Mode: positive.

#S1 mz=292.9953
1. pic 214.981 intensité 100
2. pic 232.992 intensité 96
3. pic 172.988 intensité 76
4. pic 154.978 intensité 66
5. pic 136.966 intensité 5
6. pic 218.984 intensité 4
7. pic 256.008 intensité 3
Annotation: Best ion formula, uncertain: C8H11KN2NaO4S+. Another ion of the same compound would help confirm this. It comes off at 20 s.

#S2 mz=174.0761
1. pic 128.071 intensité 100 "C6H10NO2+ loss of CH2O2"
2. pic 174.076 intensité 35 "C7H12NO4+ precursor"
3. pic 84.081 intensité 28 "C5H10N+ loss of C2H2O4"
4. pic 156.138 intensité 21
5. pic 142.123 intensité 19
6. pic 129.102 intensité 13
7. pic 82.065 intensité 13 "C5H8N+ loss of C2H4O4"
8. pic 113.964 intensité 7
9. pic 128.019 intensité 6
10. pic 131.974 intensité 4
11. pic 114.055 intensité 3
Annotation: Likely formula C7H11NO4 ([M+H]+, ion C7H12NO4+). Class: Carboxylic acids and derivatives. It comes off at 21 s.

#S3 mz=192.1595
1. pic 192.159 intensité 100 "C9H22NO3+ precursor"
2. pic 174.149 intensité 74 "C9H20NO2+ loss of H2O"
3. pic 146.027 intensité 40
4. pic 98.096 intensité 21 "C6H12N+ loss of C3H10O3"
5. pic 156.138 intensité 19 "C9H18NO+ loss of 2 H2O"
6. pic 128.019 intensité 14
7. pic 116.107 intensité 10 "C6H14NO+ loss of C3H8O2"
8. pic 88.039 intensité 8 "C3H6NO2+"
9. pic 100.021 intensité 8
10. pic 105.000 intensité 5
11. pic 114.091 intensité 4 "C6H12NO+ loss of C3H10O2"
12. pic 138.127 intensité 3
Annotation: Tentatively Triisopropanolamine, CC(O)CN(CC(C)O)CC(C)O (C9H21NO3, [M+H]+). Class: Organonitrogen compounds. It comes off at 21 s.
Candidates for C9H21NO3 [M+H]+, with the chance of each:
  Triisopropanolamine, CC(O)CN(CC(C)O)CC(C)O (64%)
  1-[2-hydroxypropan-2-yl(1-hydroxypropyl)amino]propan-1-ol, CCC(O)N(C(O)CC)C(C)(C)O (5%)
  not listed (31%)

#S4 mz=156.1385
1. pic 156.138 intensité 100 "C9H18NO+ precursor"
2. pic 83.049 intensité 20 "C5H7O+ loss of C4H11N"
3. pic 84.081 intensité 12 "C5H10N+ loss of C4H8O"
4. pic 138.022 intensité 2
5. pic 139.112 intensité 1 "C9H15O+ loss of NH3"
6. pic 138.128 intensité 1 "C9H16N+ loss of H2O"
7. pic 110.071 intensité 1
8. pic 98.096 intensité 1
9. pic 130.063 intensité 1
Annotation: Tentatively Triacetonamine, CC1(C)CC(=O)CC(C)(C)N1 (C9H17NO, [M+H]+). It comes off at 26 s.
Candidates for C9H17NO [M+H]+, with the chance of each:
  Triacetonamine, CC1(C)CC(=O)CC(C)(C)N1 (64%)
  8-amino-2-methyloct-2-en-4-one, CC(C)=CC(=O)CCCCN (7%)
  not listed (29%)

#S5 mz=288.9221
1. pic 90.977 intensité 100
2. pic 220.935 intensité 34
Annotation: Reads as inorganic or metal-containing ion. It comes off at 141 s.

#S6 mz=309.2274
1. pic 117.091 intensité 100 "C6H13O2+"
2. pic 245.070 intensité 27
3. pic 175.133 intensité 14 "C9H19O3+"
4. pic 263.080 intensité 12
5. pic 140.144 intensité 8
6. pic 193.145 intensité 6
7. pic 233.177 intensité 6
8. pic 135.122 intensité 6
9. pic 209.997 intensité 6
10. pic 99.081 intensité 6 "C6H11O+"
Annotation: Likely formula C15H32O6 ([M+H]+, ion C15H33O6+). A better scan would help confirm this. It comes off at 177 s.
Candidates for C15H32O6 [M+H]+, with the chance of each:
  PPG (5), CC(O)COC(C)COC(C)COC(C)COC(C)CO (26%)
  OCCCOCCCOCCCOCCCOCCCO (5%)
  CC(O)COCC(C)OC(C)COCC(C)OC(C)CO (4%)
  not listed (65%)

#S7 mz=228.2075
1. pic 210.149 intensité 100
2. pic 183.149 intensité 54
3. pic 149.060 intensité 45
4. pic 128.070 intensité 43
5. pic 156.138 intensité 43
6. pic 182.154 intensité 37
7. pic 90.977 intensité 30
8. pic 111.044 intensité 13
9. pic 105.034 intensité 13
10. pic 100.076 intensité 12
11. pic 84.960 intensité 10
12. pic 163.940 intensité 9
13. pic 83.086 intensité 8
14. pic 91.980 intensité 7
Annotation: Best ion formula, uncertain: C12H26N3O+. The call may need more than this one scan. It comes off at 181 s.

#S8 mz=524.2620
1. pic 277.180 intensité 100 "C17H25O3+"
2. pic 137.060 intensité 58 "C8H9O2+"
3. pic 351.216 intensité 55 "C20H31O5+"
4. pic 383.243 intensité 53 "C21H35O6+"
5. pic 295.190 intensité 27 "C17H27O4+"
6. pic 231.174 intensité 14 "C16H23O+"
7. pic 249.185 intensité 14 "C16H25O2+"
8. pic 111.044 intensité 11 "C6H7O2+"
9. pic 203.179 intensité 10 "C15H23+"
10. pic 320.222 intensité 6 "C19H30NO3+"
11. pic 161.096 intensité 5 "C11H13O+"
12. pic 179.106 intensité 5 "C11H15O2+"
13. pic 175.112 intensité 4
14. pic 135.118 intensité 4
Annotation: Best ion formula, uncertain: C23H43NO10P+. Another ion of the same compound would help confirm this. It comes off at 219 s.

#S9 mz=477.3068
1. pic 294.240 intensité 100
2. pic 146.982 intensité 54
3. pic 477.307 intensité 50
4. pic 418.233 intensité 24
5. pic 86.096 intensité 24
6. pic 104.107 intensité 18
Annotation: Neutral losses: C3H9N to 418.233. Low-mass fragments fit 104.107 C5H14NO+, 86.096 C5H12N+. Possible markers: 104.107 (choline), 86.096 (leucine or isoleucine immonium). It comes off at 226 s.

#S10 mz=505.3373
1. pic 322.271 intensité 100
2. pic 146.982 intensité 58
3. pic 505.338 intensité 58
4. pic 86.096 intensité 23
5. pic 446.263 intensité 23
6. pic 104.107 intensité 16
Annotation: Neutral losses: C3H9N to 446.263. Low-mass fragments fit 104.107 C5H14NO+, 86.096 C5H12N+. Possible markers: 104.107 (choline), 86.096 (leucine or isoleucine immonium). It comes off at 244 s.

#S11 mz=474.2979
1. pic 104.107 intensité 100 "C5H14NO+"
2. pic 474.297 intensité 17 "C24H45NO6P+ precursor"
3. pic 184.073 intensité 15
4. pic 86.096 intensité 11 "C5H12N+"
5. pic 125.000 intensité 8 "C2H6O4P+"
Annotation: Best ion formula, uncertain: C24H45NO6P+. It comes off at 249 s.

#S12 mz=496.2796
1. pic 104.107 intensité 100 "C5H14NO+"
2. pic 437.206 intensité 93 "C21H35NaO6P+ loss of C3H9N"
3. pic 86.097 intensité 16 "C5H12N+"
4. pic 496.279 intensité 12 "C24H44NNaO6P+ precursor"
5. pic 146.982 intensité 8 "C2H5NaO4P+"
6. pic 176.991 intensité 3
Annotation: Tentatively the lipid LPC O-16:4 (C24H44NO6P, [M+Na]+). It comes off at 250 s.

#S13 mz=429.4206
1. pic 276.269 intensité 100 "C19H34N+"
2. pic 429.420 intensité 77 "C29H53N2+ precursor"
3. pic 137.132 intensité 63 "C10H17+"
4. pic 208.206 intensité 40 "C14H26N+"
5. pic 95.086 intensité 23 "C7H11+"
6. pic 140.143 intensité 22 "C9H18N+"
7. pic 81.070 intensité 21 "C6H9+"
8. pic 138.128 intensité 15 "C9H16N+"
9. pic 149.133 intensité 14 "C11H17+"
10. pic 109.101 intensité 11 "C8H13+"
11. pic 84.081 intensité 7 "C5H10N+"
12. pic 135.116 intensité 6 "C10H15+"
13. pic 123.117 intensité 4 "C9H15+"
14. pic 154.159 intensité 4
Annotation: Tentatively CC(C)=CCNCCCCN(CC=C(C)C)CC1C(C)=CCC2C(C)(C)CCCC12C or a related isomer (C29H52N2, [M+H]+). It comes off at 250 s.
Candidates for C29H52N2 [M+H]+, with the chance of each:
  CC(C)=CCNCCCCN(CC=C(C)C)CC1C(C)=CCC2C(C)(C)CCCC12C (19%)
  CC(C)=CCCC(C)=CCCC(C)=CCNCCCCNCC=C(C)CCC=C(C)C (in silico) (10%)
  not listed (71%)

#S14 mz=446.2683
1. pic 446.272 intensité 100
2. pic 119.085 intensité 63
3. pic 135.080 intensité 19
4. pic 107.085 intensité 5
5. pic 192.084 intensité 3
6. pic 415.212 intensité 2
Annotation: Low-mass fragments fit 119.085 C9H11+, 107.085 C8H11+. It comes off at 256 s.

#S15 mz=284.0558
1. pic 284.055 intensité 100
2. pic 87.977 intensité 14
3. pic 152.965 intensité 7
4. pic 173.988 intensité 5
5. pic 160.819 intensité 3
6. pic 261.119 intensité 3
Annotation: Reads as inorganic or metal-containing ion. It comes off at 259 s.

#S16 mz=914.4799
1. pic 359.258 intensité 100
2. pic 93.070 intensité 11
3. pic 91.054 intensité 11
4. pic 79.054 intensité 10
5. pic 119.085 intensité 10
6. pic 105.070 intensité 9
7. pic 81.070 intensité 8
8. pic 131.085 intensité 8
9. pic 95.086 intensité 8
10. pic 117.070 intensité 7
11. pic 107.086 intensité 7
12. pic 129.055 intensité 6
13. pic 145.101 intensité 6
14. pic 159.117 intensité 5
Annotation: Low-mass fragments fit 145.101 C11H13+, 131.085 C10H11+, 119.085 C9H11+, 117.070 C9H9+, 107.086 C8H11+, 105.070 C8H9+, 95.086 C7H11+, 93.070 C7H9+, 91.054 C7H7+, 81.070 C6H9+, 79.054 C6H7+. It comes off at 267 s.

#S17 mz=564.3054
1. pic 146.982 intensité 100 "C2H5NaO4P+"
2. pic 505.232 intensité 73 "C25H39NaO7P+ loss of C3H9N"
3. pic 86.096 intensité 35 "C5H12N+"
4. pic 381.240 intensité 30
5. pic 564.306 intensité 27 "C28H48NNaO7P+ precursor"
6. pic 359.258 intensité 9
7. pic 93.070 intensité 7 "C7H9+"
8. pic 91.054 intensité 7 "C7H7+"
9. pic 79.054 intensité 6 "C6H7+"
10. pic 119.085 intensité 6 "C9H11+"
11. pic 131.085 intensité 5 "C10H11+"
12. pic 95.085 intensité 5 "C7H11+"
13. pic 81.070 intensité 5 "C6H9+"
14. pic 105.070 intensité 4 "C8H9+"
Annotation: Likely the lipid LPC 20:5 (C28H48NO7P, [M+Na]+). It comes off at 268 s.

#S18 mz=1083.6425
1. pic 184.073 intensité 100
2. pic 86.097 intensité 18 "C5H12N+"
3. pic 542.325 intensité 14
4. pic 104.107 intensité 9 "C5H14NO+"
5. pic 624.369 intensité 7
6. pic 390.023 intensité 6
7. pic 611.532 intensité 6
8. pic 164.888 intensité 6
Annotation: Best ion formula, uncertain: C56H97N2O14P2+. It comes off at 269 s.

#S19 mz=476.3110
1. pic 417.237 intensité 100 "C19H39NaO6P+ loss of C3H9N"
2. pic 104.107 intensité 80 "C5H14NO+"
3. pic 476.311 intensité 28 "C22H48NNaO6P+ precursor"
4. pic 86.096 intensité 18 "C5H12N+"
5. pic 146.982 intensité 7 "C2H5NaO4P+"
Annotation: Likely the lipid LPC O-14:0 (C22H48NO6P, [M+Na]+). It comes off at 273 s.

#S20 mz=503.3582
1. pic 146.982 intensité 100 "C2H5NaO4P+"
2. pic 320.292 intensité 82 "C19H39NNaO+"
3. pic 444.285 intensité 53 "C21H44NNaO5P+ loss of C3H9N"
4. pic 503.358 intensité 50 "C24H53N2NaO5P+ precursor"
5. pic 86.096 intensité 32 "C5H12N+"
6. pic 104.107 intensité 13 "C5H14NO+"
Annotation: Best ion formula, uncertain: C24H53N2NaO5P+. Another ion of the same compound would help confirm this. It comes off at 274 s.

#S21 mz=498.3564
1. pic 104.107 intensité 100 "C5H14NO+"
2. pic 498.355 intensité 26 "C24H53NO7P+ precursor"
3. pic 184.073 intensité 17
4. pic 86.096 intensité 10 "C5H12N+"
5. pic 125.000 intensité 6 "C2H6O4P+"
Annotation: Likely formula C24H52NO7P ([M+H]+, ion C24H53NO7P+). Class: Glycerophospholipids. It comes off at 274 s.
Candidates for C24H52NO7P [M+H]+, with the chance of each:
  1-O-(1-hydroxyhexadecyl)-glycero-3-phosphocholine, CCCCCCCCCCCCCCCC(O)OCC(O)COP(=O)([O-])OCC[N+](C)(C)C (30%)
  CCCCCCCCCCCCCCC(O)COCC(O)COP(=O)([O-])OCC[N+](C)(C)C (in silico) (3%)
  not listed (67%)

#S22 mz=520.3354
1. pic 461.263 intensité 100 "C21H43NaO7P+ loss of C3H9N"
2. pic 104.107 intensité 89 "C5H14NO+"
3. pic 520.339 intensité 19 "C24H52NNaO7P+ precursor"
4. pic 86.096 intensité 11 "C5H12N+"
5. pic 417.238 intensité 9 "C19H39NaO6P+"
6. pic 162.956 intensité 6
7. pic 184.074 intensité 4
8. pic 146.982 intensité 4
9. pic 155.864 intensité 3
Annotation: Likely formula C24H52NO7P ([M+Na]+, ion C24H52NNaO7P+). It comes off at 275 s.
Candidates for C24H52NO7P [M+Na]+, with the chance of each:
  1-O-(1-hydroxyhexadecyl)-glycero-3-phosphocholine, CCCCCCCCCCCCCCCC(O)OCC(O)COP(=O)([O-])OCC[N+](C)(C)C (17%)
  CCCCCCCCCCCCCCCCOOCC(O)COP(=O)([O-])OCC[N+](C)(C)C (5%)
  not listed (78%)

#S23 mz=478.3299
1. pic 104.107 intensité 100 "C5H14NO+"
2. pic 478.329 intensité 21 "C24H49NO6P+ precursor"
3. pic 184.073 intensité 13
4. pic 86.097 intensité 10 "C5H12N+"
5. pic 125.000 intensité 8 "C2H6O4P+"
6. pic 337.273 intensité 4
Annotation: Likely the lipid LPC O-16:2 (C24H48NO6P, [M+H]+). It comes off at 276 s.

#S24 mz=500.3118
1. pic 441.237 intensité 100 "C21H39NaO6P+ loss of C3H9N"
2. pic 104.107 intensité 84 "C5H14NO+"
3. pic 500.312 intensité 17 "C24H48NNaO6P+ precursor"
4. pic 86.097 intensité 13 "C5H12N+"
5. pic 146.982 intensité 6 "C2H5NaO4P+"
6. pic 311.258 intensité 4
Annotation: Tentatively the lipid LPC O-16:2 (C24H48NO6P, [M+Na]+). It comes off at 276 s.

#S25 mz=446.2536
1. pic 119.085 intensité 100 "C9H11+"
2. pic 133.101 intensité 49 "C10H13+"
3. pic 135.080 intensité 33 "C9H11O+"
4. pic 133.065 intensité 10 "C9H9O+"
5. pic 107.086 intensité 9 "C8H11+"
6. pic 149.096 intensité 9 "C10H13O+"
7. pic 129.054 intensité 5 "C6H9O3+"
8. pic 281.138 intensité 4 "C15H21O5+"
9. pic 147.065 intensité 4
10. pic 111.044 intensité 4
Annotation: Likely formula C25H32O6 ([M+NH4]+, ion C25H36NO6+). It comes off at 278 s.
Candidates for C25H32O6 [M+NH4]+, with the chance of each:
  Cc1ccc(C2OC3COC(c4ccc(C(C)C)cc4)OC3C(C(O)CO)O2)cc1C (12%)
  Cc1ccc(C2OCC3OC(c4ccc(C(C)C)cc4)OC(C(O)CO)C3O2)cc1C (4%)
  not listed (84%)

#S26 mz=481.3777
1. pic 184.073 intensité 100
2. pic 104.107 intensité 56 "C5H14NO+"
3. pic 105.110 intensité 14
4. pic 86.096 intensité 14 "C5H12N+"
5. pic 125.000 intensité 8 "C2H6O4P+"
Annotation: Best ion formula, uncertain: C24H54N2O5P+. It comes off at 278 s.

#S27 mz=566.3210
1. pic 146.982 intensité 100 "C2H5NaO4P+"
2. pic 507.248 intensité 82 "C25H41NaO7P+ loss of C3H9N"
3. pic 86.096 intensité 36 "C5H12N+"
4. pic 566.321 intensité 33 "C28H50NNaO7P+ precursor"
5. pic 383.256 intensité 25
6. pic 361.274 intensité 9
7. pic 104.107 intensité 8 "C5H14NO+"
8. pic 93.070 intensité 7 "C7H9+"
9. pic 91.054 intensité 7 "C7H7+"
10. pic 119.085 intensité 6 "C9H11+"
11. pic 81.070 intensité 6 "C6H9+"
12. pic 95.085 intensité 6 "C7H11+"
13. pic 79.054 intensité 5 "C6H7+"
14. pic 105.070 intensité 5 "C8H9+"
Annotation: Likely formula C28H50NO7P ([M+Na]+, ion C28H50NNaO7P+). It comes off at 279 s.

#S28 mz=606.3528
1. pic 104.107 intensité 100 "C5H14NO+"
2. pic 547.279 intensité 93 "C28H45NaO7P+ loss of C3H9N"
3. pic 86.096 intensité 17 "C5H12N+"
4. pic 606.353 intensité 9 "C31H54NNaO7P+ precursor"
5. pic 503.253 intensité 8 "C26H41NaO6P+"
6. pic 146.982 intensité 4
Annotation: Tentatively the lipid LPC 23:5 (C31H54NO7P, [M+Na]+). It comes off at 279 s.

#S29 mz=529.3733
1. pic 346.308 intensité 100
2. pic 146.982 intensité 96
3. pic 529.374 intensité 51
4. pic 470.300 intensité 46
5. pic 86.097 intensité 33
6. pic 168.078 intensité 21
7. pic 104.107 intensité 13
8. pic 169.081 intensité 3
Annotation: Neutral losses: C3H9N to 470.300. Low-mass fragments fit 104.107 C5H14NO+, 86.097 C5H12N+. Possible markers: 86.097 (leucine or isoleucine immonium). It comes off at 281 s.

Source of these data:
Sample origin: Tunicata
Mass spectrometer: 6545 Q-TOF LC/MS
Preparation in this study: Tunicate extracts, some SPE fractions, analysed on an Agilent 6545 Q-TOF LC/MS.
Material: tunicate
Method: Agilent 6545 Q-TOF LC/MS
Study: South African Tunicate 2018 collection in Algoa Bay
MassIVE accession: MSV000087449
